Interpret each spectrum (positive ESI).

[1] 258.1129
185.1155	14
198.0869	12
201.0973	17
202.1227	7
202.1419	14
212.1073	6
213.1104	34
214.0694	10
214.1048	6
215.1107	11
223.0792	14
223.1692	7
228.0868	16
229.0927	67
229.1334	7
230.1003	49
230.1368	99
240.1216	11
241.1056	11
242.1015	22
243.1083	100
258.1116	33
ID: The ion is C15H16NO3+. A better scan would help confirm this. Some main peaks are unassigned, so the spectrum may be mixed. Retention time: 7.3 min.

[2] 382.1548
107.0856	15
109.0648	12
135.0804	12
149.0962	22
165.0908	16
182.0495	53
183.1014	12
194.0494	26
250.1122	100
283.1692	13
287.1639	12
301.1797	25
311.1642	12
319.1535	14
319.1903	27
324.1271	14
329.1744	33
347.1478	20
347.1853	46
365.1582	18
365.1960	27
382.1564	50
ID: [M+H]+ of C16H23N5O4S; best candidate, uncertain: CSc1nc(NCC=C(C)C)c2ncn(C3OC(CO)C(O)C3O)c2n1. Retention time: 7.3 min.
Peak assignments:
  m/z 382.1564 C16H24N5O4S+ (precursor)
  m/z 319.1535 C16H21N3O4+•
  m/z 250.1122 C11H16N5S+
  m/z 194.0494 C7H8N5S+
  m/z 183.1014 C10H15O3+
  m/z 182.0495 C6H8N5S+
  m/z 165.0908 C10H13O2+
  m/z 149.0962 C10H13O+
  m/z 135.0804 C9H11O+
  m/z 109.0648 C7H9O+
  m/z 107.0856 C8H11+
Ranked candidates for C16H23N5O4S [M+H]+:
  CSc1nc(NCC=C(C)C)c2ncn(C3OC(CO)C(O)C3O)c2n1 (0.52)
  something else (0.48)

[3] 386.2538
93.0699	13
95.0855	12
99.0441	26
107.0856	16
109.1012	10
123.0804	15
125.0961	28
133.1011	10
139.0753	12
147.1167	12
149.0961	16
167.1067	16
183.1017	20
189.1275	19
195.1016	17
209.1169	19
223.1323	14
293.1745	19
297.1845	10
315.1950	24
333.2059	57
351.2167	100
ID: Tentative composition C20H36NO6+. Retention time: 7.3 min.
Peak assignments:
  m/z 351.2167 C20H31O5+ (H2O + NH3 lost)
  m/z 333.2059 C20H29O4+ (2 H2O + NH3 lost)
  m/z 315.1950 C20H27O3+ (H9NO3 lost)
  m/z 297.1845 C20H25O2+ (H11NO4 lost)
  m/z 293.1745 C17H25O4+ (C3H11NO2 lost)
  m/z 223.1323 C13H19O3+
  m/z 209.1169 C12H17O3+
  m/z 195.1016 C11H15O3+
  m/z 189.1275 C13H17O+
  m/z 183.1017 C10H15O3+
  m/z 167.1067 C10H15O2+
  m/z 149.0961 C10H13O+
  m/z 147.1167 C11H15+
  m/z 139.0753 C8H11O2+
  m/z 125.0961 C8H13O+
  m/z 109.1012 C8H13+
  m/z 107.0856 C8H11+
  m/z 99.0441 C5H7O2+
  m/z 95.0855 C7H11+
  m/z 93.0699 C7H9+

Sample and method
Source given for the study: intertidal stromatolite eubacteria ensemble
Mass spectrometer: Q Exactive
Preparation in this study: Water filtered, solid-phase extracted (PPL), eluted with methanol; reverse-phase C18 LC-MS on Q Exactive, positive electrospray.
This injection: material: pool water (dissolved organic matter); method: C18 reverse phase, positive ESI, Q Exactive; site: S3; setting: stromatolite barrage pool
Title: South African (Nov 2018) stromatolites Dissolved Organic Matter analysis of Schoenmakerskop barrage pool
